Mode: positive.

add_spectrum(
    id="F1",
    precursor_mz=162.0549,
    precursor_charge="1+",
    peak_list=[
    (162.055,100,"C9H8NO2+ (precursor)"),
    (151.025,1),
    (148.039,1,"C8H6NO2+ loss of CH2"),
    (145.048,1),
    (144.044,7,"C9H6NO+ loss of H2O"),
    (142.020,1),
    (139.982,6),
    (138.986,1),
    (135.063,1),
    (134.060,8,"C8H8NO+ loss of CO"),
    (116.966,2),
    (116.049,4,"C8H6N+ loss of CH2O2"),
    (113.964,1),
    (105.034,1,"C7H5O+ loss of C2H3NO"),
    (98.955,1),
    (84.960,2),
    (80.945,2)
]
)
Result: C9H8NO2+; most likely C9H7NO2 as [M+H]+. No structure assigned. (p = 0.83). RT = 1.7 min.
Candidates for C9H7NO2 [M+H]+, with the chance of each: 2,4-Quinolinediol, Oc1cc(O)c2ccccc2n1, p=0.13; 2,3-dihydroisoquinoline-1,4-dione, O=C1CNC(=O)c2ccccc21, p=0.04; quinoline-2,6-diol, Oc1ccc2nc(O)ccc2c1, p=0.03; 1,2-dihydroisoquinoline-3,4-dione, O=C1NCc2ccccc2C1=O, p=0.03; something else, p=0.77

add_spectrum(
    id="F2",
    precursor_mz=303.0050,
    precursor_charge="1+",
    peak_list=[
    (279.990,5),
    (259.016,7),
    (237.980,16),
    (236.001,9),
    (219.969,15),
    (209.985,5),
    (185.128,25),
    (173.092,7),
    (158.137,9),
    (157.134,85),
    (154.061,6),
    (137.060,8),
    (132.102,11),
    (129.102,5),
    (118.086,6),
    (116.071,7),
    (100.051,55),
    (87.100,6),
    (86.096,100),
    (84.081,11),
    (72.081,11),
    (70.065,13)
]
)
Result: Likely iron adduct ion: FeC12H11N2O4+. This scan alone may not settle the call. (p = 0.68). RT = 1.7 min

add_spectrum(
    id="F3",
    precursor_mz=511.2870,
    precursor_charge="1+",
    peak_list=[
    (511.292,100,"C28H39N4O5+ (precursor)"),
    (437.205,10,"C25H29N2O5+ loss of C3H10N2"),
    (284.138,8,"C16H18N3O2+"),
    (213.124,7,"C10H17N2O3+"),
    (201.069,8,"C16H9+"),
    (195.065,9,"C10H11O4+"),
    (155.117,7,"C8H15N2O+"),
    (153.054,5,"C8H9O3+"),
    (136.076,17,"C8H10NO+"),
    (129.139,40,"C7H17N2+"),
    (129.102,7,"C6H13N2O+"),
    (125.071,7,"C6H9N2O+"),
    (123.044,7,"C7H7O2+"),
    (120.080,9,"C8H10N+"),
    (116.071,28,"C5H10NO2+"),
    (112.112,53,"C7H14N+"),
    (100.076,6,"C5H10NO+"),
    (86.096,30,"C5H12N+"),
    (84.081,34,"C5H10N+"),
    (84.044,7,"C4H6NO+"),
    (72.081,18,"C4H10N+"),
    (70.065,66,"C4H8N+")
]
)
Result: C28H39N4O5+; most likely C28H38N4O5 as [M+H]+. No structure assigned. This scan alone may not settle the call. (p = 0.78). RT = 1.7 min.
Candidates for C28H38N4O5 [M+H]+, with the chance of each: NCCCNCCCCNCCCN(C(=O)C=Cc1ccc(O)cc1)C(=O)C=Cc1ccc(O)c(O)c1, p=0.17; O=C1CC(c2ccc(O)cc2)NCCCNCCCCN(C(=O)C=Cc2ccc(O)c(O)c2)CCCN1 (in silico), p=0.04; something else, p=0.79

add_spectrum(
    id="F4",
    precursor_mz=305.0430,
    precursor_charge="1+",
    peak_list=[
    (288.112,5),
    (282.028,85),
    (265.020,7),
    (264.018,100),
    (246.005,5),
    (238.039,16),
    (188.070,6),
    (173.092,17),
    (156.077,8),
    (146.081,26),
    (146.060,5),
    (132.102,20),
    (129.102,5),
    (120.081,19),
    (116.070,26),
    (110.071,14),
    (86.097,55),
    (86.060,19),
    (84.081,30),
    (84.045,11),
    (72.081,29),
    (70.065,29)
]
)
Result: Low-mass fragments fit 146.081 C6H12NO3+, 120.081 C8H10N+, 116.070 C5H10NO2+, 86.097 C5H12N+, 86.060 C4H8NO+, 84.081 C5H10N+, 84.045 C4H6NO+, 72.081 C4H10N+, 70.065 C4H8N+. RT = 1.7 min

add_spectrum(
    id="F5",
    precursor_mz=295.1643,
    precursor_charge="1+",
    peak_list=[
    (295.165,36,"C15H23N2O4+ (precursor)"),
    (252.045,6),
    (163.039,5,"C9H7O3+"),
    (162.055,5,"C9H8NO2+"),
    (162.042,26,"C8H6N2O2+•"),
    (154.086,7,"C8H12NO2+"),
    (137.079,7),
    (136.076,100,"C8H10NO+"),
    (136.062,45),
    (134.081,15,"C5H12NO3+"),
    (129.102,4,"C6H13N2O+"),
    (121.047,4),
    (120.081,6,"C8H10N+"),
    (120.044,43,"C7H6NO+"),
    (119.049,5,"C8H7O+"),
    (116.070,12,"C5H10NO2+"),
    (96.044,10,"C5H6NO+"),
    (86.096,32,"C5H12N+"),
    (84.081,12,"C5H10N+"),
    (72.081,10,"C4H10N+"),
    (70.066,8,"C4H8N+")
]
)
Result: Likely H-Tyr-Leu-OH, CC(C)CC(NC(=O)C(N)Cc1ccc(O)cc1)C(=O)O or a close isomer (C15H22N2O4, [M+H]+). Class: Carboxylic acids and derivatives. (p = 0.90). RT = 1.7 min.
Candidates for C15H22N2O4 [M+H]+, with the chance of each: H-Tyr-Ile-OH, CCC(C)C(NC(=O)C(N)Cc1ccc(O)cc1)C(=O)O, p=0.30; H-Tyr-Leu-OH, CC(C)CC(NC(=O)C(N)Cc1ccc(O)cc1)C(=O)O, p=0.14; something else, p=0.56

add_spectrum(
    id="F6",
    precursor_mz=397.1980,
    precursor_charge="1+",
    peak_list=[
    (344.167,10),
    (343.165,72,"C19H23N2O4+ loss of 3 H2O"),
    (248.127,9,"C14H18NO3+"),
    (215.139,12,"C10H19N2O3+"),
    (187.144,76,"C9H19N2O2+"),
    (178.086,10,"C10H12NO2+"),
    (177.055,100,"C10H9O3+"),
    (167.118,18,"C9H15N2O+"),
    (165.054,28,"C9H9O3+"),
    (150.092,18,"C9H12NO+"),
    (145.028,10,"C9H5O2+"),
    (136.075,25,"C8H10NO+"),
    (120.081,31,"C8H10N+"),
    (116.070,41,"C5H10NO2+"),
    (110.071,33),
    (101.071,11,"C4H9N2O+"),
    (86.096,88,"C5H12N+"),
    (84.081,23,"C5H10N+"),
    (84.044,22,"C4H6NO+"),
    (74.060,10,"C3H8NO+"),
    (72.081,42,"C4H10N+"),
    (70.065,71,"C4H8N+")
]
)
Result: C19H29N2O7+; most likely C19H28N2O7 as [M+H]+. No structure assigned. This scan alone may not settle the call. (p = 0.84). RT = 1.7 min

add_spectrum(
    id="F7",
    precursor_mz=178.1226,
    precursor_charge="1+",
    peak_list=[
    (178.123,100,"C11H16NO+ (precursor)"),
    (146.961,2),
    (128.951,3),
    (120.052,4),
    (119.049,46,"C8H7O+ loss of C3H9N"),
    (91.054,11,"C7H7+ loss of C4H9NO"),
    (58.066,20,"C3H8N+ dimethyliminium")
]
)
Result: [M]+ of C11H16NO, probably trimethyl(phenacyl)azanium, C[N+](C)(C)CC(=O)c1ccccc1. This scan alone may not settle the call. (p = 0.72). RT = 1.7 min.
Candidates for C11H16NO [M]+, with the chance of each: trimethyl(phenacyl)azanium, C[N+](C)(C)CC(=O)c1ccccc1, p=0.72; something else, p=0.28

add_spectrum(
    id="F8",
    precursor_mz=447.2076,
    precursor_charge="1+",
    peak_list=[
    (447.212,7,"C18H31N4O9+ (precursor)"),
    (341.102,4),
    (323.091,6),
    (312.093,4),
    (311.091,21),
    (201.123,4,"C9H17N2O3+"),
    (178.058,11),
    (177.055,100,"C10H9O3+"),
    (175.039,26,"C10H7O3+"),
    (173.129,5,"C8H17N2O2+"),
    (148.051,5),
    (147.044,5,"C9H7O2+"),
    (145.028,35,"C9H5O2+"),
    (116.071,5,"C5H10NO2+"),
    (86.097,24,"C5H12N+"),
    (84.081,6,"C5H10N+"),
    (84.045,6,"C4H6NO+"),
    (74.060,4,"C3H8NO+"),
    (72.081,15,"C4H10N+"),
    (70.065,14,"C4H8N+")
]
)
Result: C18H31N4O9+; most likely C18H30N4O9 as [M+H]+. No structure assigned. This scan alone may not settle the call. (p = 0.78). RT = 1.7 min

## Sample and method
Sample origin: Mus musculus
MS platform: Q Exactive
Sample: material: feces; strain: C57BL/6N; method: C18 UHPLC, Q Exactive, positive mode
Project: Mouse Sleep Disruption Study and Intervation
